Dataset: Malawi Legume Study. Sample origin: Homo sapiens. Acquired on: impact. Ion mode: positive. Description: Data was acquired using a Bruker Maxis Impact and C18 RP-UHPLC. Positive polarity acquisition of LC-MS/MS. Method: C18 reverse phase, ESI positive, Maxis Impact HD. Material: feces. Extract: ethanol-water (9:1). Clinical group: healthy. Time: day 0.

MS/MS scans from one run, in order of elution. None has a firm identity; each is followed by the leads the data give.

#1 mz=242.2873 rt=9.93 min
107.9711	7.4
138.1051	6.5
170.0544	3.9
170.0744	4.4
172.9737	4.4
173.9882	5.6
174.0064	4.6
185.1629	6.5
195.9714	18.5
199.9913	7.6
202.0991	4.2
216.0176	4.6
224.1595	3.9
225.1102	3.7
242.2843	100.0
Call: Best ion formula, uncertain: C16H36N+. A better scan would help confirm this.

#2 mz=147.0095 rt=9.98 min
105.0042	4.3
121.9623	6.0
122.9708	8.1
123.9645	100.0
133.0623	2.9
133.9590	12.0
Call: Likely inorganic or metal-containing ion. Estimated probability 0.80.

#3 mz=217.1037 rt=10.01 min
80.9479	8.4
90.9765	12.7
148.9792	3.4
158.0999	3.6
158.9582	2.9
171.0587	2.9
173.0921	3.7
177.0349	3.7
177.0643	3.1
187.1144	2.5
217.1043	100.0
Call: Likely inorganic or metal-containing ion. A better scan would help confirm this. Estimated probability 0.71.

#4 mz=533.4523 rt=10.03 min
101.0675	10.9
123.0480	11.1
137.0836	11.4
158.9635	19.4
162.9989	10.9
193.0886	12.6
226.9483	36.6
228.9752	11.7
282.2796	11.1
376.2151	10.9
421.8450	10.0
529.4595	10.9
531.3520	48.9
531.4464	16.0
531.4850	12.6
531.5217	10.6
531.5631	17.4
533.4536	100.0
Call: Best ion formula, uncertain: C32H62NaO4+. Another ion of the same compound would help confirm this. Some main peaks are unassigned, so the spectrum may be mixed.

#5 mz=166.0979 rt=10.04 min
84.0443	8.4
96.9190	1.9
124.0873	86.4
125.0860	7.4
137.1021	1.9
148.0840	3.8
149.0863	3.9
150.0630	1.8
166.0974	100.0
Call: Likely formula C8H11N3O ([M+H]+, ion C8H12N3O+). Estimated probability 0.86.
Assigned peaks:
166.0974: C8H12N3O+ precursor
124.0873: C6H10N3+ (C2H2O lost)
84.0443: C4H6NO+ (C4H6N2 lost)
Candidates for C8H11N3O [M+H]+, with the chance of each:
N-(2,5-dimethylpyrimidin-4-yl)acetamide, CC(=O)Nc1nc(C)ncc1C (in silico), p=9%
CC(=O)Nc1cnc(C)nc1C (in silico), p=4%
CC(=O)Nc1nc(C)cnc1C (in silico), p=4%
something else, p=83%

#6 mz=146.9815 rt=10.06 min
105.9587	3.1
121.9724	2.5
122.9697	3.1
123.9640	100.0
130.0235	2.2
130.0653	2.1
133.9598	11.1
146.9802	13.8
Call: Likely inorganic or metal-containing ion. Estimated probability 0.80.

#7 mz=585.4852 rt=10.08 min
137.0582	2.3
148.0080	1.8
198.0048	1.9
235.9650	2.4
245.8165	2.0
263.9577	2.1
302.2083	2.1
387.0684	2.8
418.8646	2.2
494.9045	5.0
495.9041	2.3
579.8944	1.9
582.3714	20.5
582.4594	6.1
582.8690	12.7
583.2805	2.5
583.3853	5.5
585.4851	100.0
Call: Best ion formula, uncertain: C36H66NaO4+. A better scan would help confirm this.

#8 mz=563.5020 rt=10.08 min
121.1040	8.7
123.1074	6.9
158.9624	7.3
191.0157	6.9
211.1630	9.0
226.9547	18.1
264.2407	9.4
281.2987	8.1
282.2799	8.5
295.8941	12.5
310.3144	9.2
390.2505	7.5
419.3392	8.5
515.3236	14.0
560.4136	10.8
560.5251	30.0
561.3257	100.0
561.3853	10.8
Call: Best ion formula, uncertain: C36H67O4+. A better scan would help confirm this. Some main peaks are unassigned, so the spectrum may be mixed.

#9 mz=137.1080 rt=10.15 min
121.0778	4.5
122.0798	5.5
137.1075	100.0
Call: Ion formula C8H13N2+; adduct and structure open. A better scan would help confirm this.

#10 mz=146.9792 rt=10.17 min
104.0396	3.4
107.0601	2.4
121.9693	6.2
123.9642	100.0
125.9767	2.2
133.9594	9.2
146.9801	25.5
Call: Likely inorganic or metal-containing ion. Estimated probability 0.80.

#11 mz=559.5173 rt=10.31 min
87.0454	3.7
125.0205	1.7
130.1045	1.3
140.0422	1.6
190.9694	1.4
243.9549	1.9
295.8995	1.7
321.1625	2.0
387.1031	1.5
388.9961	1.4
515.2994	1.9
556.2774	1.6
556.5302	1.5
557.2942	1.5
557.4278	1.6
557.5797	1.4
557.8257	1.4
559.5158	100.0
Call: Best ion formula, uncertain: C34H68N2NaO2+. Another ion of the same compound would help confirm this.

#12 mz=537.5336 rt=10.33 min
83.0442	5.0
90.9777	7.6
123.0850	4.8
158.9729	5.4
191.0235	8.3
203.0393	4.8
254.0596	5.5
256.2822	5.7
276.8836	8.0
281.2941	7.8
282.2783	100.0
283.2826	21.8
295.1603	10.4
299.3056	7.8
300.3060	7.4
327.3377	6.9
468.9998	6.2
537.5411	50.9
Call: Likely formula C34H68N2O2 ([M+H]+, ion C34H69N2O2+). A better scan would help confirm this. Estimated probability 0.74.
Assigned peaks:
537.5411: C34H69N2O2+ precursor
327.3377: C20H43N2O+
299.3056: C18H39N2O+
282.2783: C18H36NO+
281.2941: C18H37N2+
Candidates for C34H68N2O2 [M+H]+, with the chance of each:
N-[2-(hexadecanoylamino)ethyl]hexadecanamide, CCCCCCCCCCCCCCCC(=O)NCCNC(=O)CCCCCCCCCCCCCCC, p=18%
2-hexyl-N-[2-(2-hexyldecanoylamino)ethyl]decanamide, CCCCCCCCC(CCCCCC)C(=O)NCCNC(=O)C(CCCCCC)CCCCCCCC, p=4%
something else, p=78%

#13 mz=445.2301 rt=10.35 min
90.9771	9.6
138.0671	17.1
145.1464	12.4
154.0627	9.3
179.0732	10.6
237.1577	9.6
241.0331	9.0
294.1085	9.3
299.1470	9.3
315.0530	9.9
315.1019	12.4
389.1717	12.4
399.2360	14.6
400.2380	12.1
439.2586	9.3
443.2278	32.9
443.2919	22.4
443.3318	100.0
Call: Mass differences fit C4H8 to 389.1717. Fragments with one fitting formula: 145.1464 C6H17N4+.

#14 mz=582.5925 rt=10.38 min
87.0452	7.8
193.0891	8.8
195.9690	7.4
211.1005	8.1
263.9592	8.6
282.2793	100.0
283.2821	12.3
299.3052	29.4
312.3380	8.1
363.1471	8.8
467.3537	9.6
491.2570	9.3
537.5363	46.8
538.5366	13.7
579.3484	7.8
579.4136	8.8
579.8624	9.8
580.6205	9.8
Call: [M+NH4]+ of C36H72N2O2; a weak lead is N-[2-(hexadecanoylamino)ethyl]octadecanamide, CCCCCCCCCCCCCCCCCC(=O)NCCNC(=O)CCCCCCCCCCCCCCC or something close to it. A better scan would help confirm this. Estimated probability 0.69.
Assigned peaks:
538.5366: C33H68N3O2+ (C3H8 lost)
537.5363: C34H69N2O2+ (C2H7N lost)
312.3380: C19H42N3+
299.3052: C18H39N2O+
282.2793: C18H36NO+
87.0452: C4H7O2+
Candidates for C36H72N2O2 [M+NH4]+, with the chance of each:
N-[2-(hexadecanoylamino)ethyl]octadecanamide, CCCCCCCCCCCCCCCCCC(=O)NCCNC(=O)CCCCCCCCCCCCCCC, p=69%
something else, p=31%

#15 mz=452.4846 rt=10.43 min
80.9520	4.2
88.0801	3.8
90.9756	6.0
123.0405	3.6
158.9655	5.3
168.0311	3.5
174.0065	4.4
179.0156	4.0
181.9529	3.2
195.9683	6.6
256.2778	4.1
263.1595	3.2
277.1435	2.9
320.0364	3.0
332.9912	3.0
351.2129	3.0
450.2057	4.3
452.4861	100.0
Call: Best ion formula, uncertain: C30H62NO+. A better scan would help confirm this.

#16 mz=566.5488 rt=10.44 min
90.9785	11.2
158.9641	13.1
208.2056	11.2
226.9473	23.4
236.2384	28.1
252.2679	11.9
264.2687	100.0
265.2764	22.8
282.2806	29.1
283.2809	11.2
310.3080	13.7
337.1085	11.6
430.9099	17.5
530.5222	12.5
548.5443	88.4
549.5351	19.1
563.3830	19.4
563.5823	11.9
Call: Tentatively the lipid Cer 36:1;O2 (C36H71NO3, [M+H]+). Estimated probability 0.66.
Assigned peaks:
548.5443: C36H70NO2+ (H2O lost)
282.2806: C18H36NO+
264.2687: C18H34N+
252.2679: C17H34N+
236.2384: C16H30N+
208.2056: C14H26N+

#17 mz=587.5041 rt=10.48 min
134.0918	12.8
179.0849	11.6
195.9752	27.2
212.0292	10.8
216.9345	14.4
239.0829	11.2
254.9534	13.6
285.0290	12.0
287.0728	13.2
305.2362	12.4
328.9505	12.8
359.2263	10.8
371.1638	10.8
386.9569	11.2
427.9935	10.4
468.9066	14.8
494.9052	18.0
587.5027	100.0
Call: Best ion formula, uncertain: C36H68NaO4+. Another ion of the same compound would help confirm this.

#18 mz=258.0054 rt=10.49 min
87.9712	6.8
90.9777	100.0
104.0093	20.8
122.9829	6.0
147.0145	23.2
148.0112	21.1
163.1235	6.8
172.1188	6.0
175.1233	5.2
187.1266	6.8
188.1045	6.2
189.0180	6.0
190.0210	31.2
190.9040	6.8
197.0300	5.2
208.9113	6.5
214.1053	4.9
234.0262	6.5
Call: Likely inorganic or metal-containing ion. A better scan would help confirm this. Estimated probability 0.78.

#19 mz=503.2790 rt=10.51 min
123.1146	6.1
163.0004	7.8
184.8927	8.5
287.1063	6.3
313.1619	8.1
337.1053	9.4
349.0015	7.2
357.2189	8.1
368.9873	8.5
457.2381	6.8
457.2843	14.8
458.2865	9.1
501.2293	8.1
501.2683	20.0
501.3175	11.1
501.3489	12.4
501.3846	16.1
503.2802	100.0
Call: Mass differences fit C2H6O to 457.2381, C6H10O4 to 357.2189.
